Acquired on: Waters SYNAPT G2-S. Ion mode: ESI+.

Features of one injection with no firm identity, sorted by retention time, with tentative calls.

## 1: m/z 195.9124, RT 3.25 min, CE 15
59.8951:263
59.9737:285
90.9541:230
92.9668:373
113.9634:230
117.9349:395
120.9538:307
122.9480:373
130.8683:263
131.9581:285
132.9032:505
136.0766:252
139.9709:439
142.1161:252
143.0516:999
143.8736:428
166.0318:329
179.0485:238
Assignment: Formula: undetermined. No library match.

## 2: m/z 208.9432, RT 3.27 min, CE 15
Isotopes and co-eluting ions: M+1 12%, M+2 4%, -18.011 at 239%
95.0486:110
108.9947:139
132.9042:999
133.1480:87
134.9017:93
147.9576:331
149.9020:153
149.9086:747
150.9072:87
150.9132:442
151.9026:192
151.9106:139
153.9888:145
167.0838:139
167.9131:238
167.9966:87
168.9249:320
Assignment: Likely inorganic or metal-containing ion. A better scan would help confirm this. Confidence 0.78.

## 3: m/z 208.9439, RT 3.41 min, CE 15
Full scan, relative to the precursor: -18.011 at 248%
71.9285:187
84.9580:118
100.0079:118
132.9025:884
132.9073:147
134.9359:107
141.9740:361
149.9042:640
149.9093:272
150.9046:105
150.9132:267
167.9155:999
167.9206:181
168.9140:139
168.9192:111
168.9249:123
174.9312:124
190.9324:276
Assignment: Likely inorganic or metal-containing ion. A better scan would help confirm this. Confidence 0.78.

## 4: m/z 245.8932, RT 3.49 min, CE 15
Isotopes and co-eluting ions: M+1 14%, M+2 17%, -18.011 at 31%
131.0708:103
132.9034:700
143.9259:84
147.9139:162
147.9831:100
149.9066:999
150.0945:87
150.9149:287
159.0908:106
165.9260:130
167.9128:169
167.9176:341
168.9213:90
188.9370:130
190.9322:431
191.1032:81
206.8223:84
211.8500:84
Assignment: Likely inorganic or metal-containing ion. Confidence 0.80.

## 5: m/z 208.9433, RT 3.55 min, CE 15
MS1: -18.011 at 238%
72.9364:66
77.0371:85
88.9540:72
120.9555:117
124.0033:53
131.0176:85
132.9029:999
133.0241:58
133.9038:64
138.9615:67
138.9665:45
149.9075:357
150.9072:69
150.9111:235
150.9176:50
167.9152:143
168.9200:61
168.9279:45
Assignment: Likely inorganic or metal-containing ion. Confidence 0.80.

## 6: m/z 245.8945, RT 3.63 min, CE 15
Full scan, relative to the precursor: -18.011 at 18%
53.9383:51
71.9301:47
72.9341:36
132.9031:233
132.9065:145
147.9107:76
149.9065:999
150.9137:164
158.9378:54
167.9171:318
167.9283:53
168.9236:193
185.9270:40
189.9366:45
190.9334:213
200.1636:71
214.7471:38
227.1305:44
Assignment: Likely inorganic or metal-containing ion. Confidence 0.80.

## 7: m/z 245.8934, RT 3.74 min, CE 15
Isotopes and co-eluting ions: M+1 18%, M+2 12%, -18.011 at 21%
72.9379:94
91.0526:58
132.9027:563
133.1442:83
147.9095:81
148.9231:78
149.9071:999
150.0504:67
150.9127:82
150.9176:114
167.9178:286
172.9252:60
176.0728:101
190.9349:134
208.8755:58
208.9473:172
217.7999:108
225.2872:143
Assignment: Likely inorganic or metal-containing ion. Confidence 0.80.

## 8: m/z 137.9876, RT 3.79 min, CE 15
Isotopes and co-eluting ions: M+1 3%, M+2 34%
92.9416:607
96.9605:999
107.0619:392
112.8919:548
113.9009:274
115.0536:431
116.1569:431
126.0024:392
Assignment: Likely inorganic or metal-containing ion. A better scan would help confirm this. Confidence 0.72.

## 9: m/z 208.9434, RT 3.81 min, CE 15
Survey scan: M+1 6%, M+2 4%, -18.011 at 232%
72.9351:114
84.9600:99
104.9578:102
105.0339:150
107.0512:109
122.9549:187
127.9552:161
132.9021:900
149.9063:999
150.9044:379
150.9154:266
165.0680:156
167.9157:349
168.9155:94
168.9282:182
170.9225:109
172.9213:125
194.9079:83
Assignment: Likely inorganic or metal-containing ion. Confidence 0.80.

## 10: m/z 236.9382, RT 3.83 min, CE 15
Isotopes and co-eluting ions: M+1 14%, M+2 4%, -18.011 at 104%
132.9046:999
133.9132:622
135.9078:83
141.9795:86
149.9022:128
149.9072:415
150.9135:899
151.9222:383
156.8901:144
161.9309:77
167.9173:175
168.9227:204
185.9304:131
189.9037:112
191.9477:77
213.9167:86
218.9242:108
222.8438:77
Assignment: Likely inorganic or metal-containing ion. A better scan would help confirm this. Confidence 0.78.

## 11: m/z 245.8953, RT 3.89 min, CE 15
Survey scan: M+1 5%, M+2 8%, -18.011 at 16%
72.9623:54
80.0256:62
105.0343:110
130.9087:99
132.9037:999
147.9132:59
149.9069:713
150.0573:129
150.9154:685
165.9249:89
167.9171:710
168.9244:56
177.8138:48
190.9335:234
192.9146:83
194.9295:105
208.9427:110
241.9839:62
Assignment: Likely inorganic or metal-containing ion. Confidence 0.80.

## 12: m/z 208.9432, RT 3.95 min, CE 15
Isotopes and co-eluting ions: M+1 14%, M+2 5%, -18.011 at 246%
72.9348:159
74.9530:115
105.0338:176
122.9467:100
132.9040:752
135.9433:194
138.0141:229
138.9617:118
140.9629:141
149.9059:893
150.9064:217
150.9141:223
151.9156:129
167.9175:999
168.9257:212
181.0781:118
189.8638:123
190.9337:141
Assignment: Likely inorganic or metal-containing ion. A better scan would help confirm this. Confidence 0.78.

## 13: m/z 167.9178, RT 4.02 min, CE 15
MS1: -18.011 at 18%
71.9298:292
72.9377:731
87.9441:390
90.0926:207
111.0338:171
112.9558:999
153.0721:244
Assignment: Likely inorganic or metal-containing ion. A better scan would help confirm this. Confidence 0.78.

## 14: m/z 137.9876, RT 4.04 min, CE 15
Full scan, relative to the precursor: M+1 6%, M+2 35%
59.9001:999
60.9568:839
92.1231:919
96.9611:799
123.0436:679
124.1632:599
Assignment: Likely inorganic or metal-containing ion. A better scan would help confirm this. Confidence 0.77.

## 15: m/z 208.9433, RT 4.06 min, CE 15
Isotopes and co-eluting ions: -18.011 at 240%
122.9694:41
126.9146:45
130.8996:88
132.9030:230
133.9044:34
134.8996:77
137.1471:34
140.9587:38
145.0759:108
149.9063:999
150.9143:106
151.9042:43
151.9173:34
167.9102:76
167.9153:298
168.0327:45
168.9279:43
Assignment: Likely inorganic or metal-containing ion. Confidence 0.80.

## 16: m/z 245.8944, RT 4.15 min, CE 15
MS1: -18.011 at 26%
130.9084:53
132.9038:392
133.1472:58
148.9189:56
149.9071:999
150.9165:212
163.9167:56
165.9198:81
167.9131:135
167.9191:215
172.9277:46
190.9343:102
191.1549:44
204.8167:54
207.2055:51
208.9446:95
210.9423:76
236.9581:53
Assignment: Likely inorganic or metal-containing ion. Confidence 0.80.

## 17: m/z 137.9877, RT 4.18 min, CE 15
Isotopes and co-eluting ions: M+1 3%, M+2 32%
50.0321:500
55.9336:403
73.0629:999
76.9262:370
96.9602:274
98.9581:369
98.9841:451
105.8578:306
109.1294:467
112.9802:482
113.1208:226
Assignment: Likely inorganic or metal-containing ion. A better scan would help confirm this. Confidence 0.77.

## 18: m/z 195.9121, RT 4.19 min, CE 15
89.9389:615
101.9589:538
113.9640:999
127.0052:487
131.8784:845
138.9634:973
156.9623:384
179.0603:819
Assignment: Likely inorganic or metal-containing ion. A better scan would help confirm this. Confidence 0.75.

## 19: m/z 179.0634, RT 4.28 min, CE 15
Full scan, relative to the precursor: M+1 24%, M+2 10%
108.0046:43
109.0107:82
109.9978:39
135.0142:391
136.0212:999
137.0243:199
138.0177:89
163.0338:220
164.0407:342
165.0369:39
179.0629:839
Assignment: [M+H]+ of C9H10N2S; best candidate, uncertain: N,N-dimethyl-1,3-benzothiazol-2-amine, CN(C)c1nc2ccccc2s1. Confidence 0.66.
Peak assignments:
  m/z 109.0107 C6H5S+ (C3H6N2 lost)
  m/z 135.0142 C7H5NS+•
  m/z 136.0212 C7H6NS+ (C2H5N lost)
  m/z 163.0338 C8H7N2S+ (CH4 lost)
  m/z 164.0407 C8H8N2S+•
  m/z 179.0629 C9H11N2S+ precursor
Structure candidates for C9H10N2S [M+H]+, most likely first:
  N,N-dimethyl-1,3-benzothiazol-2-amine, CN(C)c1nc2ccccc2s1, p=66%
  not listed, p=34%

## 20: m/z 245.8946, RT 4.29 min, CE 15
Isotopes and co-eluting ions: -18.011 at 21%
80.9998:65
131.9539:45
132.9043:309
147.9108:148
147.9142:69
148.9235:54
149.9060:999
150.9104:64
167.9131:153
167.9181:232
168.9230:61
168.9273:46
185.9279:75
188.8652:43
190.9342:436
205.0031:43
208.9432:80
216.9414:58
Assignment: Likely inorganic or metal-containing ion. Confidence 0.80.

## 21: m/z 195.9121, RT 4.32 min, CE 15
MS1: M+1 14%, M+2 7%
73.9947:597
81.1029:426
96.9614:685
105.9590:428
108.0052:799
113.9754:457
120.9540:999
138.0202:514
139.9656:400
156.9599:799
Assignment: Likely inorganic or metal-containing ion. A better scan would help confirm this. Confidence 0.78.

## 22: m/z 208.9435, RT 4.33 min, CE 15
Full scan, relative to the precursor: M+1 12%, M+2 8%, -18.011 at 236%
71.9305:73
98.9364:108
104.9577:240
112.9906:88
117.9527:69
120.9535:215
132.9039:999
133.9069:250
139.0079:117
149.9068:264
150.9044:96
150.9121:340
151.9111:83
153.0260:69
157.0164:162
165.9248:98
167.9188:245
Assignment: Likely inorganic or metal-containing ion. Confidence 0.80.

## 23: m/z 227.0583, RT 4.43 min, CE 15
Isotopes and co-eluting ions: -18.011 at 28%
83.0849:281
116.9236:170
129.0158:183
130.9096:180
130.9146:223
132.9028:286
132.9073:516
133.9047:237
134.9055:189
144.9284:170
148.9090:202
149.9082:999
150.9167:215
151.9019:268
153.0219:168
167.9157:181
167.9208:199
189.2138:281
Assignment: Ion formula probably C8H11N4O2S+. A better scan would help confirm this. Much of the strong signal is not assigned to this ion.

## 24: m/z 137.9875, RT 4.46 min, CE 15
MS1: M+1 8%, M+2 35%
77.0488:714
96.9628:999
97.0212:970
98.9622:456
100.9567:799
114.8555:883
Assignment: Likely inorganic or metal-containing ion. A better scan would help confirm this. Confidence 0.76.

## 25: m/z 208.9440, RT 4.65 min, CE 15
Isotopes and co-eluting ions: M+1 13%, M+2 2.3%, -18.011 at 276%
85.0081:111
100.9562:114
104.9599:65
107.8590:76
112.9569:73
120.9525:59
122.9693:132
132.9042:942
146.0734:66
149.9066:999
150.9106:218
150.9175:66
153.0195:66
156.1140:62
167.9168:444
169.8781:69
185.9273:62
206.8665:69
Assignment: Likely inorganic or metal-containing ion. Confidence 0.80.
